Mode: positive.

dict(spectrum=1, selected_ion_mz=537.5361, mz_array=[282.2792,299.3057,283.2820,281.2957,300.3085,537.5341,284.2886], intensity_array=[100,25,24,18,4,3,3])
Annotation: Ion formula probably C34H69N2O2+. A better scan would help confirm this. Elutes at 11.4 min.

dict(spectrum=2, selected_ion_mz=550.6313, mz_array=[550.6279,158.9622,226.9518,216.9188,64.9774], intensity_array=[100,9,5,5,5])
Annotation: Likely inorganic or metal-containing ion. Elutes at 12.0 min.

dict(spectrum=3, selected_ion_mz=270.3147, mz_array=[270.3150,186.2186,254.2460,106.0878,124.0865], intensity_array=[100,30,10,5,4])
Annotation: The ion is C18H40N+. A better scan would help confirm this. Elutes at 12.2 min.

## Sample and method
Organism: Mus musculus
Instrument: maXis
Sample: extract: 50% methanol; latitude and longitude as deposited: 34.15 N, 118.14 W; method: C18 UHPLC maXis positive; treatment: DREADD stimulation; genotype: ChAT-Cre; time: pre-injection day 1; material: fecal pellet
Title: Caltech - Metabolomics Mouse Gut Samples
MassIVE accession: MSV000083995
